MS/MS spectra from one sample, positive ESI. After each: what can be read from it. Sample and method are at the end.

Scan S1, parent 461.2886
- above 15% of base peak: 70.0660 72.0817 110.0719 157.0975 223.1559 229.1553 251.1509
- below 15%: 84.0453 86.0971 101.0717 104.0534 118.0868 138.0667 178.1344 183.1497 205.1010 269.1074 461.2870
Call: Tentative composition C23H37N6O4+. Another ion of the same compound would help confirm this. Confidence 0.85. Retention time: 392 s.

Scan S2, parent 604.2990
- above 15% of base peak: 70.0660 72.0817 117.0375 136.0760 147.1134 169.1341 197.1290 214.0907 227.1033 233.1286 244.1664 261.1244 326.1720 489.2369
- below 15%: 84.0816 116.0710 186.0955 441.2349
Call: C29H42N5O9+; most likely C29H41N5O9 as [M+H]+. No structure assigned. Confidence 0.88. Retention time: 390 s.
Structure candidates for C29H41N5O9 [M+H]+, most likely first: 0.49 beta-casochemotide-1, CC(C)C(NC(=O)C1CCCN1C(=O)C(N)Cc1ccc(O)cc1)C(=O)NC(CCC(=O)O)C(=O)N1CCCC1C(=O)O; 0.51 none of these

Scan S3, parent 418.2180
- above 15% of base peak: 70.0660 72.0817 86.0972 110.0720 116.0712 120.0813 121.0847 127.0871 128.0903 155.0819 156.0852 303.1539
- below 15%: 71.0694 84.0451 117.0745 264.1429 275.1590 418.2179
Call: C21H29N4O5+; most likely C21H28N4O5 as [M+H]+. No structure assigned. The selected precursor is its M+1 isotope peak. Confidence 0.79. Retention time: 391 s.

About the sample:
Sample origin: Pseudomonas frederiksbergensis
Mass spectrometer: Q Exactive
Preparation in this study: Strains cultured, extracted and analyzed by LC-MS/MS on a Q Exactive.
Strain: OS210
Dataset: Tiny Earth JGI strains Batch 1
